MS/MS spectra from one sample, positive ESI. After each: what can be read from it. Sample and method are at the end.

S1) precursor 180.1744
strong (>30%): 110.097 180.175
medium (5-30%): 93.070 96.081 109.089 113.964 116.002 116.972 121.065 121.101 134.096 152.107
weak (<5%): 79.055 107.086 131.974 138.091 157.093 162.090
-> Ion C12H22N+, likely [M+H]+ of C12H21N; structure open. tR 697 s.
Peak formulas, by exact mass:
  79.055 = C6H7+
  93.070 = C7H9+ (C5H13N lost)
  96.081 = C6H10N+ (C6H12 lost)
  107.086 = C8H11+ (C4H11N lost)
  110.097 = C7H12N+ (C5H10 lost)
  121.101 = C9H13+ (C3H9N lost)
  180.175 = precursor

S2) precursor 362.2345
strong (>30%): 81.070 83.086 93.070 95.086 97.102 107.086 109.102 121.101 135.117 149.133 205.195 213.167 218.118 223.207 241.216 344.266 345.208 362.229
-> Losses from the precursor: NH3 to 345.208. Low-mass fragments fit 149.133 C11H17+, 135.117 C10H15+, 121.101 C9H13+, 109.102 C8H13+, 107.086 C8H11+, 97.102 C7H13+, 95.086 C7H11+, 93.070 C7H9+, 83.086 C6H11+, 81.070 C6H9+. tR 698 s.

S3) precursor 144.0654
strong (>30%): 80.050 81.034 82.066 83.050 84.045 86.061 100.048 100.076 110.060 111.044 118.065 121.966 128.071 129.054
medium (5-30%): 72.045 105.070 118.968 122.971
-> The ion is C6H10NO3+. tR 700 s.

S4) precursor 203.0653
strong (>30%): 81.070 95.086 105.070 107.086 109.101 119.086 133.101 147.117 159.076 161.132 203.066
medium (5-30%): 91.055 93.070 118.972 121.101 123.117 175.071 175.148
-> Losses from the precursor: CO to 175.071, CO2 to 159.076. Low-mass fragments fit 91.055 C7H7+. tR 706 s.

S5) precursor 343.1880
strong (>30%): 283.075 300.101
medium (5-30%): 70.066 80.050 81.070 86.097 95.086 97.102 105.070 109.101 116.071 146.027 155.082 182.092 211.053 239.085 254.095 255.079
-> Low-mass fragments fit 155.082 C7H11N2O2+, 116.071 C5H10NO2+, 109.101 C8H13+, 105.070 C8H9+, 97.102 C7H13+, 95.086 C7H11+, 86.097 C5H12N+, 81.070 C6H9+, 80.050 C5H6N+, 70.066 C4H8N+. Often a marker: 86.097 (leucine or isoleucine immonium); isomers are possible. tR 706 s.

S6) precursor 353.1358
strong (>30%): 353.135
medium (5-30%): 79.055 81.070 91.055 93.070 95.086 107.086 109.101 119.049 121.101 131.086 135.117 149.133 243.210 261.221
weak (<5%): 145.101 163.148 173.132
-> Ion C19H22NaO5+, likely [M+Na]+ of C19H22O5; structure open. tR 706 s.
Peak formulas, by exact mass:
  79.055 = C6H7+
  81.070 = C6H9+
  91.055 = C7H7+
  93.070 = C7H9+
  95.086 = C7H11+
  107.086 = C8H11+
  109.101 = C8H13+
  119.049 = C8H7O+
  121.101 = C9H13+
  131.086 = C10H11+
  135.117 = C10H15+
  145.101 = C11H13+
  149.133 = C11H17+
  163.148 = C12H19+
  173.132 = C13H17+
  353.135 = precursor

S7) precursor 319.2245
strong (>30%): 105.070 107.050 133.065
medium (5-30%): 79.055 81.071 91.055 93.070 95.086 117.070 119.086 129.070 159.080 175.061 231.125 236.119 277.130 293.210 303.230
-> Best ion formula, uncertain: C20H31O3+. tR 716 s.
Peak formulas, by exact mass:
  79.055 = C6H7+
  81.071 = C6H9+
  91.055 = C7H7+
  93.070 = C7H9+
  95.086 = C7H11+
  105.070 = C8H9+
  107.050 = C7H7O+
  117.070 = C9H9+
  119.086 = C9H11+
  129.070 = C10H9+
  133.065 = C9H9O+
  159.080 = C11H11O+

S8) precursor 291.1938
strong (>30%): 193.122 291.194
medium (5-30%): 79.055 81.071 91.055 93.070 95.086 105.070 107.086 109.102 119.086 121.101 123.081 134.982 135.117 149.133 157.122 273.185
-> Losses from the precursor: H2O to 273.185. Low-mass fragments fit 157.122 C9H17O2+, 149.133 C11H17+, 135.117 C10H15+, 123.081 C8H11O+, 121.101 C9H13+, 119.086 C9H11+, 109.102 C8H13+, 107.086 C8H11+, 95.086 C7H11+, 93.070 C7H9+, 91.055 C7H7+, 81.071 C6H9+, 79.055 C6H7+. tR 723 s.

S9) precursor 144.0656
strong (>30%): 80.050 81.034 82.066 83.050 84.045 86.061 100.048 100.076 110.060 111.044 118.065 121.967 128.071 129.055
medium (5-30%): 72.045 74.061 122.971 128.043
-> The ion is C6H10NO3+. tR 723 s.

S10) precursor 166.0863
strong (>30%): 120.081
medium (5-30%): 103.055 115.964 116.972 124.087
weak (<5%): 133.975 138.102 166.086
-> Likely Phenylalanine, NC(Cc1ccccc1)C(=O)O or a close isomer (C9H11NO2, [M+H]+). tR 726 s.
Peak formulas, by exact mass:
  103.055 = C8H7+ (CH5NO2 lost)
  120.081 = C8H10N+ (CH2O2 lost)
  166.086 = precursor
Chance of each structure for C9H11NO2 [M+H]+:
  Phenylalanine, NC(Cc1ccccc1)C(=O)O, p=0.46
  other, p=0.54

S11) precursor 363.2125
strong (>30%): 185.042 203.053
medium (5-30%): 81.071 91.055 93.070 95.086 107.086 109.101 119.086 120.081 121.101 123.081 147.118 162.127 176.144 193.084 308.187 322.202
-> Low-mass fragments fit 147.118 C11H15+, 123.081 C8H11O+, 121.101 C9H13+, 120.081 C8H10N+, 119.086 C9H11+, 109.101 C8H13+, 107.086 C8H11+, 95.086 C7H11+, 93.070 C7H9+, 91.055 C7H7+, 81.071 C6H9+. tR 727 s.

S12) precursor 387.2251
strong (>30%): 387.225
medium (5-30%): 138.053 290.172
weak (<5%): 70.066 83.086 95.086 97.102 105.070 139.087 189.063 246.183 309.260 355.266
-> Best ion formula, uncertain: C20H32N2NaO4+. tR 755 s.
Peak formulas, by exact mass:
  70.066 = C4H8N+
  83.086 = C6H11+
  95.086 = C7H11+
  97.102 = C7H13+
  105.070 = C8H9+
  138.053 = C5H9NNaO2+
  139.087 = C7H11N2O+
  189.063 = C8H10N2NaO2+
  246.183 = C14H25NNaO+
  290.172 = C15H25NNaO3+ (C5H7NO lost)
  387.225 = precursor

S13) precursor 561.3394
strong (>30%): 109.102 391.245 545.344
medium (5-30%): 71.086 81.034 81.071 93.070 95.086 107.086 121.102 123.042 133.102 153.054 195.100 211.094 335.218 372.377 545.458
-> Low-mass fragments fit 121.102 C9H13+, 109.102 C8H13+, 107.086 C8H11+, 95.086 C7H11+, 93.070 C7H9+, 81.071 C6H9+, 71.086 C5H11+. tR 761 s.

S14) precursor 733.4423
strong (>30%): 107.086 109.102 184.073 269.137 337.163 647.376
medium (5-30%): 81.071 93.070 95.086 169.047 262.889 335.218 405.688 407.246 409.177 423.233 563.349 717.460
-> Low-mass fragments fit 109.102 C8H13+, 107.086 C8H11+, 95.086 C7H11+, 93.070 C7H9+, 81.071 C6H9+. tR 764 s.

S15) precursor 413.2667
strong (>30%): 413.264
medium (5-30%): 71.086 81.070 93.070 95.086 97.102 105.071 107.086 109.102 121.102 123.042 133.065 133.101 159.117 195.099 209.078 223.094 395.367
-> Low-mass fragments fit 159.117 C12H15+, 133.101 C10H13+, 121.102 C9H13+, 109.102 C8H13+, 107.086 C8H11+, 105.071 C8H9+, 97.102 C7H13+, 95.086 C7H11+, 93.070 C7H9+, 81.070 C6H9+, 71.086 C5H11+. tR 774 s.

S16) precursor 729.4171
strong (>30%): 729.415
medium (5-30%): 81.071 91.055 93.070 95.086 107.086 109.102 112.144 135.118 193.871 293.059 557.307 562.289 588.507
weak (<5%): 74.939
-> Low-mass fragments fit 109.102 C8H13+, 107.086 C8H11+, 95.086 C7H11+, 93.070 C7H9+, 91.055 C7H7+. Often a marker: 91.055 (benzyl or tropylium); isomers are possible. tR 774 s.

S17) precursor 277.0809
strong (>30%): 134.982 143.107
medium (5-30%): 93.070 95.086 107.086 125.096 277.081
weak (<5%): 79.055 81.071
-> Ion C9H19NaO6P+, likely [M+Na]+ of C9H19O6P; structure open. tR 780 s.
Peak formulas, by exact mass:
  79.055 = C6H7+
  81.071 = C6H9+
  93.070 = C7H9+
  95.086 = C7H11+
  107.086 = C8H11+
  125.096 = C8H13O+
  134.982 = CH5NaO4P+
  143.107 = C8H15O2+
  277.081 = precursor

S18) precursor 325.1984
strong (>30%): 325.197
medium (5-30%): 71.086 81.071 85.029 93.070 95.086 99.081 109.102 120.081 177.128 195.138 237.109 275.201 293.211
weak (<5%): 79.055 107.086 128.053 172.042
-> Low-mass fragments fit 120.081 C8H10N+, 109.102 C8H13+, 107.086 C8H11+, 99.081 C6H11O+, 95.086 C7H11+, 93.070 C7H9+, 85.029 C4H5O2+, 79.055 C6H7+, 71.086 C5H11+. Often a marker: 120.081 (phenylalanine immonium); isomers are possible. tR 780 s.

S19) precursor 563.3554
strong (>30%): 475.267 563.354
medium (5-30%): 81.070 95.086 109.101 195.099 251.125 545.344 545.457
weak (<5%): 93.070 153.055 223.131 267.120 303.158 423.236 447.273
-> Low-mass fragments fit 109.101 C8H13+, 95.086 C7H11+, 81.070 C6H9+. tR 784 s.

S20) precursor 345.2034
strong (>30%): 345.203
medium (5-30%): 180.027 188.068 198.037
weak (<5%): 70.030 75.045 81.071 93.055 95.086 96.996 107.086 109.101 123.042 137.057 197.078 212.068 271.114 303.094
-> Low-mass fragments fit 109.101 C8H13+, 107.086 C8H11+, 95.086 C7H11+, 93.055 C3H9O3+, 81.071 C6H9+. tR 784 s.

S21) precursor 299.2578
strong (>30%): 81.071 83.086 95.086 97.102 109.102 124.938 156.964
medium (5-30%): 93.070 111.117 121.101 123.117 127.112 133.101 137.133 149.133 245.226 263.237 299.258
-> The ion is C18H35O3+. tR 788 s.
Peak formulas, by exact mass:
  81.071 = C6H9+
  83.086 = C6H11+
  93.070 = C7H9+
  95.086 = C7H11+
  97.102 = C7H13+
  109.102 = C8H13+
  111.117 = C8H15+
  121.101 = C9H13+
  123.117 = C9H15+
  127.112 = C8H15O+
  133.101 = C10H13+
  137.133 = C10H17+
  149.133 = C11H17+
  245.226 = C18H29+ (3 H2O lost)
  263.237 = C18H31O+ (2 H2O lost)
  299.258 = precursor

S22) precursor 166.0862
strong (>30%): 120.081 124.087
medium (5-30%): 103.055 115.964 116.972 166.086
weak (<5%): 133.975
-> Tentatively Phenylalanine, NC(Cc1ccccc1)C(=O)O or a related isomer (C9H11NO2, [M+H]+). tR 790 s.
Peak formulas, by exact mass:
  103.055 = C8H7+ (CH5NO2 lost)
  120.081 = C8H10N+ (CH2O2 lost)
  166.086 = precursor
Chance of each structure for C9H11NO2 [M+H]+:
  Phenylalanine, NC(Cc1ccccc1)C(=O)O, p=0.44
  other, p=0.56

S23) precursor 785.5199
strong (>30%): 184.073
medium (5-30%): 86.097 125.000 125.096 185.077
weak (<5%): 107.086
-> Low-mass fragments fit 125.096 C8H13O+, 86.097 C5H12N+. tR 797 s.

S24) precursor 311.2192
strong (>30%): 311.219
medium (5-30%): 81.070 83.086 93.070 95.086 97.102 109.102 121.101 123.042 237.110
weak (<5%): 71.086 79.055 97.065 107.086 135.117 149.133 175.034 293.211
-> Low-mass fragments fit 109.102 C8H13+, 107.086 C8H11+, 97.102 C7H13+, 97.065 C6H9O+, 95.086 C7H11+, 93.070 C7H9+, 83.086 C6H11+, 81.070 C6H9+, 79.055 C6H7+, 71.086 C5H11+. Candidate ion formulas, none certain: C16H32NaO4+ (score 0.19, explains 86%). tR 800 s.

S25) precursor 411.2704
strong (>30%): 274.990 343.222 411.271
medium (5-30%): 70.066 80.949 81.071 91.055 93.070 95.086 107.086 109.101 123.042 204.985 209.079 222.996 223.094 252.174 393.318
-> Low-mass fragments fit 109.101 C8H13+, 107.086 C8H11+, 93.070 C7H9+, 91.055 C7H7+, 81.071 C6H9+, 70.066 C4H8N+. Often a marker: 70.066 (proline immonium); isomers are possible. tR 800 s.

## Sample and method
Source: Streptomyces clavuligerus
Acquired on: Q Exactive
Sample metadata: genotype: nocE overexpression; extract: methanol
Dataset: Comparative genomics metabolomics analysis of Streptomyces species
Keywords: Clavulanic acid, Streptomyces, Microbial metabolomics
